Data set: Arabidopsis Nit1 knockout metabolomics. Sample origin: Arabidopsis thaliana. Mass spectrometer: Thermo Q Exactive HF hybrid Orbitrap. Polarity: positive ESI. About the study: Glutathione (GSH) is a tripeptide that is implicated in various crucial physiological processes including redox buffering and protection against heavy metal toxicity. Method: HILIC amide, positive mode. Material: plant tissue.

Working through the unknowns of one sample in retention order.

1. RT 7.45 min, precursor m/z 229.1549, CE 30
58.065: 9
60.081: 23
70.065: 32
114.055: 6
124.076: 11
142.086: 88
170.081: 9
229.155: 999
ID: [M]+ of C11H21N2O3, probably Tmap, CC(C(=O)N1CCCC1C(=O)[O-])[N+](C)(C)C.
Possible structures for C11H20N2O3 [M]+ (probability): Tmap, CC(C(=O)N1CCCC1C(=O)[O-])[N+](C)(C)C (0.71) | none of these (0.29)
Peaks: 229.155 precursor | 170.081 C8H12NO3+ (C3H9N lost) | 142.086 C7H12NO2+ (C4H9NO lost) | 124.076 C7H10NO+ (C4H11NO2 lost) | 114.055 C5H8NO2+ (C6H13NO lost) | 70.065 C4H8N+ pyrrolinium (proline/pyrrolidine immonium) | 60.081 C3H10N+ protonated trimethylamine | 58.065 C3H8N+ (C8H13NO3 lost)

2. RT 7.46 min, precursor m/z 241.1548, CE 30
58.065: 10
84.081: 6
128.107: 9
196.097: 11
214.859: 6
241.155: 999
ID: Best ion formula, uncertain: C12H21N2O3+.
Peaks: 241.155 precursor | 196.097 C10H14NO3+ (C2H7N lost) | 128.107 C7H14NO+ (C5H7NO2 lost) | 84.081 C5H10N+ (C7H11NO3 lost) | 58.065 C3H8N+ (C9H13NO3 lost)

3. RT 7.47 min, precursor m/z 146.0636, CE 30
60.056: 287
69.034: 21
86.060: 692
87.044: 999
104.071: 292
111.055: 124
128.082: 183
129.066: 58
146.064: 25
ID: Best ion formula, uncertain: C6H12NOS+. This scan alone may not settle the call. The spectrum may be mixed.

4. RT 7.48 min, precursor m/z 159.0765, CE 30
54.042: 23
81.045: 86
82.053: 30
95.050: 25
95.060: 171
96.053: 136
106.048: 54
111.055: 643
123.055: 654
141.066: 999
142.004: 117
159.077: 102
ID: [M+H]+ of C6H10N2O3, probably 1-(1H-imidazol-4-yl)propane-1,2,3-triol, OCC(O)C(O)c1c[nH]cn1.
Possible structures for C6H10N2O3 [M+H]+ (probability): 1-(1H-imidazol-4-yl)propane-1,2,3-triol, OCC(O)C(O)c1c[nH]cn1 (0.75) | none of these (0.25)
Peaks: 159.077 precursor | 141.066 C6H9N2O2+ (H2O lost) | 123.055 C6H7N2O+ (2 H2O lost) | 111.055 C5H7N2O+ (CH4O2 lost) | 95.060 C5H7N2+ (CH2O2 + H2O lost) | 81.045 C4H5N2+ (C2H6O3 lost)

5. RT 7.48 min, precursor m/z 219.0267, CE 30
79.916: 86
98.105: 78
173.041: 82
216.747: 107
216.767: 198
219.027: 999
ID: Likely inorganic or metal-containing ion.

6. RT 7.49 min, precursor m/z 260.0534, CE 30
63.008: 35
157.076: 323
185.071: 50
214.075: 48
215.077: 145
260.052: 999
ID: Best ion formula, uncertain: C6H15NO8P+. This scan alone may not settle the call.

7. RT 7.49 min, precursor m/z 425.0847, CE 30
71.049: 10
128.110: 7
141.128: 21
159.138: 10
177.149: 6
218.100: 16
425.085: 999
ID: Tentatively Sinapic acid O-glucoside, COc1cc(C=CC(=O)O)cc(OC)c1OC1OC(CO)C(O)C(O)C1O or a related isomer (C17H22O10, [M+K]+). This ion alone may not settle the call.
Peaks: 425.085 precursor | 159.138 C9H19O2+ | 141.128 C9H17O+ | 71.049 C4H7O+

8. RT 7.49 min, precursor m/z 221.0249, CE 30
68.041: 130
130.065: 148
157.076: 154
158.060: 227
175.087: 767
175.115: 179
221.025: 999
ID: Low-mass fragments fit 158.060 C10H8NO+.

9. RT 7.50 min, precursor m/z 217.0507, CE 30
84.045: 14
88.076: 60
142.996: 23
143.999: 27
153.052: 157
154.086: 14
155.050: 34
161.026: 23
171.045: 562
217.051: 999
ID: Best ion formula, uncertain: C7H14NaO4S+.
Peaks: 217.051 precursor | 171.045 C6H12NaO2S+ (CH2O2 lost) | 161.026 C6H9O3S+ (CH5NaO lost) | 155.050 C6H12NaOS+ (CH2O3 lost) | 153.052 C6H10NaO3+ (CH4OS lost)

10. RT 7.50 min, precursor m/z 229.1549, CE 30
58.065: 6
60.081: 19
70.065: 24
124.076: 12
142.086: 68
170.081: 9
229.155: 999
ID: [M]+ of C11H21N2O3, probably Tmap, CC(C(=O)N1CCCC1C(=O)[O-])[N+](C)(C)C.
Possible structures for C11H20N2O3 [M]+ (probability): Tmap, CC(C(=O)N1CCCC1C(=O)[O-])[N+](C)(C)C (0.71) | none of these (0.29)
Peaks: 229.155 precursor | 170.081 C8H12NO3+ (C3H9N lost) | 142.086 C7H12NO2+ (C4H9NO lost) | 124.076 C7H10NO+ (C4H11NO2 lost) | 70.065 C4H8N+ pyrrolinium (proline/pyrrolidine immonium) | 60.081 C3H10N+ protonated trimethylamine | 58.065 C3H8N+ (C8H13NO3 lost)

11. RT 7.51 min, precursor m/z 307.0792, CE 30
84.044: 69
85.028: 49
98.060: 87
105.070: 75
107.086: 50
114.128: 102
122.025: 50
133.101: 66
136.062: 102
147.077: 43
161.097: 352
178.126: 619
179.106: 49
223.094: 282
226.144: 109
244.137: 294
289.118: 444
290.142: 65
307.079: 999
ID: Best ion formula, uncertain: C10H20KO8+. This ion alone may not settle the call. Much of the strong signal is not assigned to this ion.

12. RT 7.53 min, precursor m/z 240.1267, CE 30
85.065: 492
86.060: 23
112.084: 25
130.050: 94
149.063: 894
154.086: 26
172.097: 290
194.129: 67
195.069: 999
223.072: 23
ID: Best ion formula, uncertain: C9H22NO4S+.
Peaks: 195.069 C7H15O4S+ (C2H7N lost) | 172.097 C8H14NO3+ (CH8OS lost) | 149.063 C6H13O2S+ (C3H9NO2 lost) | 130.050 C5H8NO3+ (C4H14OS lost) | 85.065 C5H9O+ (C4H13NO3S lost)

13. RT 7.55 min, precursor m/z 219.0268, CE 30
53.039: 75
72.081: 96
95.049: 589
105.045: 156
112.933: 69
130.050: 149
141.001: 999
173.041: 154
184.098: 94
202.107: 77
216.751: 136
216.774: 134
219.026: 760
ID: Low-mass fragments fit 130.050 C5H8NO3+, 95.049 C6H7O+.

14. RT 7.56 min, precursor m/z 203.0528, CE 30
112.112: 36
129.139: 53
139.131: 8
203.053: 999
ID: Best ion formula, uncertain: C6H12NaO6+. This scan alone may not settle the call.

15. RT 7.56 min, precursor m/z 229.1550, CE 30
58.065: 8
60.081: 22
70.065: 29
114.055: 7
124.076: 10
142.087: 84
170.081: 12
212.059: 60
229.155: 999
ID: Tentatively Tmap, CC(C(=O)N1CCCC1C(=O)[O-])[N+](C)(C)C (C11H21N2O3, [M]+).
Possible structures for C11H20N2O3 [M]+ (probability): Tmap, CC(C(=O)N1CCCC1C(=O)[O-])[N+](C)(C)C (0.68) | none of these (0.32)
Peaks: 229.155 precursor | 170.081 C8H12NO3+ (C3H9N lost) | 142.087 C7H12NO2+ (C4H9NO lost) | 124.076 C7H10NO+ (C4H11NO2 lost) | 114.055 C5H8NO2+ (C6H13NO lost) | 70.065 C4H8N+ (C7H13NO3 lost) | 60.081 C3H10N+ (C8H11NO3 lost) | 58.065 C3H8N+ (C8H13NO3 lost)

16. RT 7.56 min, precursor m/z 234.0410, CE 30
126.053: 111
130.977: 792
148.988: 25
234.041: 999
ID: Best ion formula, uncertain: C6H13NNaO5S+.
Possible structures for C6H13NO5S [M+Na]+ (probability): C[N+](C)(CCS(=O)(=O)O)CC(=O)[O-] (in silico) (0.15) | none of these (0.85)
Peaks: 234.041 precursor | 130.977 C2H4NaO3S+ (C4H9NO2 lost) | 126.053 C4H9NNaO2+ (C2H4O3S lost)

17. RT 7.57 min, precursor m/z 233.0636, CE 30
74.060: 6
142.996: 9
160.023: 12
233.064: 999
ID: Ion formula C7H14NaO7+; adduct and structure open. This scan alone may not settle the call.

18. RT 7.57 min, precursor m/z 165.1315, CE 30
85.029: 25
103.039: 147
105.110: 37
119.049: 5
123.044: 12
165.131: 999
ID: Losses from the precursor: C2H4O2 to 105.110.

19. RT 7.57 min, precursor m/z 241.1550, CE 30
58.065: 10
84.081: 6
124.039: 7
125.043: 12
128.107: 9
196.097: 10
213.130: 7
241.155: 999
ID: Best ion formula, uncertain: C12H21N2O3+.
Peaks: 241.155 precursor | 196.097 C10H14NO3+ (C2H7N lost) | 128.107 C7H14NO+ (C5H7NO2 lost) | 124.039 C6H6NO2+ (C6H15NO lost) | 84.081 C5H10N+ (C7H11NO3 lost) | 58.065 C3H8N+ (C9H13NO3 lost)

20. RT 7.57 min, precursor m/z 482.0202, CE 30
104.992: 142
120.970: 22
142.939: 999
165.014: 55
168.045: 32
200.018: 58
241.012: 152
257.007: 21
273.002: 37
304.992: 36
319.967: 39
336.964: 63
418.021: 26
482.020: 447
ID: Unassigned.

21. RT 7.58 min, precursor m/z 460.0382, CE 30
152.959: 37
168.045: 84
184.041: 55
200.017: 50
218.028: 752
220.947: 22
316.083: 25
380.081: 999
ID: [M+Na]+ of C12H23NO10S3, probably Glucoraphanin, C[S+]([O-])CCCCC(=NOS(=O)(=O)O)SC1OC(CO)C(O)C(O)C1O.
Possible structures for C12H23NO10S3 [M+Na]+ (probability): Glucoraphanin, C[S+]([O-])CCCCC(=NOS(=O)(=O)O)SC1OC(CO)C(O)C(O)C1O (0.82) | none of these (0.18)
Peaks: 380.081 C12H23NNaO7S2+ (SO3 lost) | 184.041 C6H11NNaO2S+

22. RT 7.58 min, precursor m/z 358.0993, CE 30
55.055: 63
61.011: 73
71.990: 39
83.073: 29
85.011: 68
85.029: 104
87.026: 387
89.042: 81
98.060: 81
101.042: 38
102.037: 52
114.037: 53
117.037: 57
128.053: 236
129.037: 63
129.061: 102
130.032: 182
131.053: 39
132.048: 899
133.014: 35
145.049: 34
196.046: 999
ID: Tentatively CS(=O)CCCCC(=NO)SC1OC(CO)C(O)C(O)C1O or a related isomer (C12H23NO7S2, [M+H]+).
Possible structures for C12H23NO7S2 [M+H]+ (probability): CS(=O)CCCCC(=NO)SC1OC(CO)C(O)C(O)C1O (0.40) | none of these (0.60)
Peaks: 196.046 C6H14NO2S2+ (C6H10O5 lost) | 132.048 C5H10NOS+ | 130.032 C5H8NOS+ | 129.037 C6H9OS+ | 128.053 C6H10NS+ | 117.037 C5H9OS+ | 114.037 C5H8NS+ | 102.037 C4H8NS+ | 98.060 C5H8NO+ | 89.042 C4H9S+ | 87.026 C4H7S+ | 85.029 C4H5O2+ | 85.011 C4H5S+ | 61.011 C2H5S+ | 55.055 C4H7+
